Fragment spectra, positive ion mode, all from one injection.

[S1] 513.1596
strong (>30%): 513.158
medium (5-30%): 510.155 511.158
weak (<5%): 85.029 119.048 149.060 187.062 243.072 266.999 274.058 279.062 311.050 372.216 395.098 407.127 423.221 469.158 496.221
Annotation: Low-mass fragments fit 85.029 C4H5O2+. Eluted at 83 s.

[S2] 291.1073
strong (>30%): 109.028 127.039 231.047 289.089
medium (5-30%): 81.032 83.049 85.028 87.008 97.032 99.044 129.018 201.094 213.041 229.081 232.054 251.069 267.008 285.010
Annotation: Ion formula probably C12H19O8+. Eluted at 84 s.
Peak formulas, by exact mass: m/z 213.041 C9H9O6+ (loss of C3H10O2); m/z 129.018 C5H5O4+; m/z 127.039 C6H7O3+; m/z 109.028 C6H5O2+; m/z 99.044 C5H7O2+; m/z 87.008 C3H3O3+; m/z 85.028 C4H5O2+; m/z 83.049 C5H7O+

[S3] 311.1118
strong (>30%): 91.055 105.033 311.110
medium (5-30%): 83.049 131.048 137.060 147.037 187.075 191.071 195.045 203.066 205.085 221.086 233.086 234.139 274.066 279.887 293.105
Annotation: Ion formula probably C15H19O7+. Eluted at 84 s.

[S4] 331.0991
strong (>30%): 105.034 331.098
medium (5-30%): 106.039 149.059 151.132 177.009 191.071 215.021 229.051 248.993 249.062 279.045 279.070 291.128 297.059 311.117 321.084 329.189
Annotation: C12H20NaO9+; most likely C12H20O9 as [M+Na]+. No structure assigned. Another ion of the same compound would help confirm this. Eluted at 85 s.
Peak formulas, by exact mass: m/z 331.098 precursor; m/z 249.062 C9H13O8+ (loss of C3H7NaO); m/z 191.071 C11H11O3+; m/z 149.059 C9H9O2+; m/z 105.034 C7H5O+

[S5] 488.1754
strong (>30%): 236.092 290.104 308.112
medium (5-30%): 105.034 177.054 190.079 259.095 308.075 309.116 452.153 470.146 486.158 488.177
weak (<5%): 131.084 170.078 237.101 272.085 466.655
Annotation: C21H30NO12+; most likely C21H29NO12 as [M+H]+. No structure assigned. This scan alone may not settle the call. Eluted at 86 s.
Peak formulas, by exact mass: m/z 488.177 precursor; m/z 452.153 C21H26NO10+ (loss of 2 H2O); m/z 308.112 C15H18NO6+; m/z 308.075 C14H14NO7+; m/z 290.104 C15H16NO5+; m/z 259.095 C15H15O4+; m/z 236.092 C12H14NO4+; m/z 177.054 C10H9O3+; m/z 105.034 C7H5O+

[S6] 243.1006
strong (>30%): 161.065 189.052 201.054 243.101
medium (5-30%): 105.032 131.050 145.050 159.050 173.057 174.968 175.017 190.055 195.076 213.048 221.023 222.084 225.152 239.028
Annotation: The ion is C15H15O3+. This scan alone may not settle the call. Eluted at 88 s.

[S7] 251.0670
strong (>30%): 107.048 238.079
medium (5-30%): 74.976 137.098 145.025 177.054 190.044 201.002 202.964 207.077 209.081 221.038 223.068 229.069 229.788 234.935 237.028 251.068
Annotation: Ion formula probably C14H12NaO3+. Another ion of the same compound would help confirm this. Much of the strong signal is not assigned to this ion. Eluted at 90 s.

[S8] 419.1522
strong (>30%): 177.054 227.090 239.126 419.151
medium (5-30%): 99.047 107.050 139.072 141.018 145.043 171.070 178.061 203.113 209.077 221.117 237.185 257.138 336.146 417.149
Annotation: No confident match or formula. Eluted at 90 s.

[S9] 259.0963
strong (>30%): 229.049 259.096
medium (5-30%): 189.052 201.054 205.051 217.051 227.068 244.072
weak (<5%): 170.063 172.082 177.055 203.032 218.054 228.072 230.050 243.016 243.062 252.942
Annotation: C15H15O4+; most likely C15H14O4 as [M+H]+. No structure assigned. This scan alone may not settle the call. Eluted at 90 s.
Peak formulas, by exact mass: m/z 259.096 precursor; m/z 229.049 C13H9O4+ (loss of C2H6); m/z 217.051 C12H9O4+ (loss of C3H6); m/z 201.054 C12H9O3+ (loss of C3H6O); m/z 177.055 C10H9O3+ (loss of C5H6O)
Ranked candidates for C15H14O4 [M+H]+: 0.21 Xanthoxyletin, COc1c2c(cc3oc(=O)ccc13)OC(C)(C)C=C2; 0.13 Alloxanthoxyletin, COc1cc2oc(=O)ccc2c2c1C=CC(C)(C)O2; 0.12 5-Methoxyseselin, COc1cc2c(c3oc(=O)ccc13)C=CC(C)(C)O2; 0.10 4-methoxy-8,8-dimethylpyrano[2,3-f]chromen-2-one, COc1cc(=O)oc2c3c(ccc12)OC(C)(C)C=C3; 0.44 not listed

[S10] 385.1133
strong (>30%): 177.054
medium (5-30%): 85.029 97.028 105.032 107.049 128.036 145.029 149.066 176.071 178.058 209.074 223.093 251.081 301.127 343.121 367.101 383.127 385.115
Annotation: Ion formula probably C17H21O10+. Eluted at 91 s.
Peak formulas, by exact mass: m/z 385.115 precursor; m/z 367.101 C17H19O9+ (loss of H2O); m/z 301.127 C14H21O7+ (loss of C3O3); m/z 177.054 C10H9O3+; m/z 145.029 C9H5O2+; m/z 107.049 C7H7O+; m/z 105.032 C7H5O+; m/z 97.028 C5H5O2+; m/z 85.029 C4H5O2+

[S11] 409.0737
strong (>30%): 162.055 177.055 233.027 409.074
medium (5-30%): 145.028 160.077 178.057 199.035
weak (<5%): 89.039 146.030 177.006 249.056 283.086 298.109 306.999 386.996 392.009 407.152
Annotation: Ion formula probably C16H18NaO11+. This scan alone may not settle the call. Eluted at 92 s.
Peak formulas, by exact mass: m/z 409.074 precursor; m/z 199.035 C10H8NaO3+; m/z 177.055 C10H9O3+; m/z 145.028 C9H5O2+; m/z 89.039 C7H5+

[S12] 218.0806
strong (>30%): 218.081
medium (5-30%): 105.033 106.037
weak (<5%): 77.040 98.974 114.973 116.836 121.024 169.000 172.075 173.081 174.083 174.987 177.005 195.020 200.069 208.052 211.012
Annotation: Ion formula probably C12H12NO3+. Eluted at 94 s.
Peak formulas, by exact mass: m/z 218.081 precursor; m/z 200.069 C12H10NO2+ (loss of H2O); m/z 172.075 C11H10NO+ (loss of CH2O2); m/z 105.033 C7H5O+

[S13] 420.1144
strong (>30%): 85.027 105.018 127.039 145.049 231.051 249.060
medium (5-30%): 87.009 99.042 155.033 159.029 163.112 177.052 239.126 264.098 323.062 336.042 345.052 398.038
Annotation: C16H22NO12+; most likely C16H18O12 as [M+NH4]+. No structure assigned. Eluted at 95 s.
Peak formulas, by exact mass: m/z 323.062 C11H15O11+ (loss of C5H7NO); m/z 249.060 C9H13O8+; m/z 239.126 C13H19O4+; m/z 231.051 C9H11O7+; m/z 163.112 C11H15O+; m/z 159.029 C6H7O5+; m/z 155.033 C7H7O4+; m/z 145.049 C6H9O4+; m/z 127.039 C6H7O3+; m/z 105.018 C3H5O4+; m/z 87.009 C3H3O3+; m/z 85.027 C4H5O2+
Ranked candidates for C16H18O12 [M+NH4]+: 0.06 O=C(O)CC(=O)OCC1OC(Oc2ccc(C(=O)O)cc2O)C(O)C(O)C1O (in silico); 0.05 O=C(O)CC(=O)OCC1OC(Oc2ccc(O)cc2C(=O)O)C(O)C(O)C1O (in silico); 0.89 not listed

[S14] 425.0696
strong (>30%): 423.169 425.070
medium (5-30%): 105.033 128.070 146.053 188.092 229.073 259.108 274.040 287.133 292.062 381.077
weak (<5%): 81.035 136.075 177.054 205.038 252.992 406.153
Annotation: Ion formula probably C16H18NaO12+. Another ion of the same compound would help confirm this. Eluted at 96 s.

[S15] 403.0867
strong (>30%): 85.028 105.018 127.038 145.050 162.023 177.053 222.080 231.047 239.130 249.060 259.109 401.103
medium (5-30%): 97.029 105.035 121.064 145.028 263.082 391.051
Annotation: Ion formula probably C16H19O12+. Much of the strong signal is not assigned to this ion. Eluted at 96 s.

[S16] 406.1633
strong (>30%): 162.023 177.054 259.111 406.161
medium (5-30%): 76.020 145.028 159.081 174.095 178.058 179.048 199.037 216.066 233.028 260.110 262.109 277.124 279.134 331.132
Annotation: Ion formula probably C24H24NO5+. This scan alone may not settle the call. Eluted at 102 s.
Peak formulas, by exact mass: m/z 406.161 precursor; m/z 331.132 C22H19O3+ (loss of C2H5NO2); m/z 277.124 C19H17O2+; m/z 262.109 C14H16NO4+; m/z 259.111 C19H15O+; m/z 216.066 C12H10NO3+; m/z 199.037 C12H7O3+; m/z 179.048 C13H7O+; m/z 177.054 C10H9O3+; m/z 159.081 C11H11O+; m/z 145.028 C9H5O2+

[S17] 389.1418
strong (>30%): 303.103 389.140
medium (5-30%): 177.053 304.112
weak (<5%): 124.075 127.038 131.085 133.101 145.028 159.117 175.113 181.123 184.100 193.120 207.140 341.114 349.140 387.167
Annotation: C15H26NaO10+; most likely C15H26O10 as [M+Na]+. No structure assigned. Eluted at 103 s.
Peak formulas, by exact mass: m/z 389.140 precursor; m/z 303.103 C11H20NaO8+ (loss of C4H6O2); m/z 207.140 C13H19O2+; m/z 159.117 C12H15+; m/z 145.028 C9H5O2+; m/z 133.101 C10H13+; m/z 131.085 C10H11+

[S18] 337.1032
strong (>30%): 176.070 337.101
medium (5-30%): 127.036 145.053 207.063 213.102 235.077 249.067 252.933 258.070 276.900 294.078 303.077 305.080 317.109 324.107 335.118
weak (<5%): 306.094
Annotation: Ion formula probably C18H18NaO5+. This scan alone may not settle the call. Eluted at 105 s.

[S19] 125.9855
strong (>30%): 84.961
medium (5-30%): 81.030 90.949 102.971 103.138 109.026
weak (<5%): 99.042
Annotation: Probably not a sample metabolite as such: calcium adduct ion, CaC3H4NO2+. Eluted at 105 s.

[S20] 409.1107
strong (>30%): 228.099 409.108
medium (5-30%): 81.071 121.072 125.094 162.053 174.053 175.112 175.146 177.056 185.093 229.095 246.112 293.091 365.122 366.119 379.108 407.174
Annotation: Ion formula probably C17H22NaO10+. Another ion of the same compound would help confirm this. Eluted at 106 s.

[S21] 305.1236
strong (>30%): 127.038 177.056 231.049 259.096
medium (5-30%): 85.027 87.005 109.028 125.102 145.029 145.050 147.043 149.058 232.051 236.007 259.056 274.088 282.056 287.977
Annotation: Ion formula probably C13H21O8+. This scan alone may not settle the call. Eluted at 106 s.
Peak formulas, by exact mass: m/z 231.049 C9H11O7+ (loss of C4H10O); m/z 177.056 C10H9O3+; m/z 149.058 C9H9O2+; m/z 147.043 C9H7O2+; m/z 145.050 C6H9O4+; m/z 145.029 C9H5O2+; m/z 127.038 C6H7O3+; m/z 109.028 C6H5O2+; m/z 85.027 C4H5O2+

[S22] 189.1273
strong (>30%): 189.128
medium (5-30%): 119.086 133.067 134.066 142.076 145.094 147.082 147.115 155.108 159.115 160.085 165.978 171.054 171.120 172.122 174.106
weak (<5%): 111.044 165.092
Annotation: C13H17O+; most likely C13H16O as [M+H]+. No structure assigned. Eluted at 109 s.

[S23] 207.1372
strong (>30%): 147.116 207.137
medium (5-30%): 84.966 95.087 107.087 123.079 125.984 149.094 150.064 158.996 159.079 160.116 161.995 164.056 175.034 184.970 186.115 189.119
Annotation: Ion formula probably C13H19O2+. Eluted at 110 s.

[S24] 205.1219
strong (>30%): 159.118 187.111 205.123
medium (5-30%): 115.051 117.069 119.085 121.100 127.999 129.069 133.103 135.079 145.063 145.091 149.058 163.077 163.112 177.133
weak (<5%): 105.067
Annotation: C13H17O2+; most likely C13H16O2 as [M+H]+. No structure assigned. Eluted at 110 s.
Peak formulas, by exact mass: m/z 205.123 precursor; m/z 187.111 C13H15O+ (loss of H2O); m/z 163.112 C11H15O+ (loss of C2H2O); m/z 159.118 C12H15+ (loss of CH2O2); m/z 149.058 C9H9O2+ (loss of C4H8); m/z 135.079 C9H11O+ (loss of C4H6O); m/z 129.069 C10H9+ (loss of C3H8O2); m/z 121.100 C9H13+ (loss of C4H4O2); m/z 119.085 C9H11+ (loss of C4H6O2); m/z 117.069 C9H9+ (loss of C4H8O2)
Ranked candidates for C13H16O2 [M+H]+: 0.04 1-butyl-1,4-dihydroisochromen-3-one, CCCCC1OC(=O)Cc2ccccc21; 0.04 2,6,8a-trimethyl-5,8-dihydro-4aH-naphthalene-1,4-dione, CC1=CCC2(C)C(=O)C(C)=CC(=O)C2C1; 0.04 4-methyl-3-propyl-3,4-dihydroisochromen-1-one, CCCC1OC(=O)c2ccccc2C1C; 0.88 not listed

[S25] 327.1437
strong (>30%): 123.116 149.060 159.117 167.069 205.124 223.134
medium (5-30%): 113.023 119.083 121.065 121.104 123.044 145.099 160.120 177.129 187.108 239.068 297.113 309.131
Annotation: Ion formula probably C16H23O7+. Eluted at 112 s.
Peak formulas, by exact mass: m/z 309.131 C16H21O6+ (loss of H2O); m/z 239.068 C15H11O3+ (loss of CH12O4); m/z 223.134 C13H19O3+; m/z 205.124 C13H17O2+; m/z 177.129 C12H17O+; m/z 167.069 C9H11O3+; m/z 159.117 C12H15+; m/z 149.060 C9H9O2+; m/z 123.116 C9H15+; m/z 123.044 C7H7O2+; m/z 121.065 C8H9O+; m/z 113.023 C5H5O3+

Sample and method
Sample origin: Citrus sinensis
Acquired on: maXis 4G
Preparation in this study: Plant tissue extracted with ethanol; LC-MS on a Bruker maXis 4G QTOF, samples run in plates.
Material: Leaf
Strain: Parson Brown
Genotype: rootstock: Sour Orange
Hlb disease rating: 1
Health: Non-Survivor
Dataset: UCR citrus Valencia Citron 2D leaf mapping
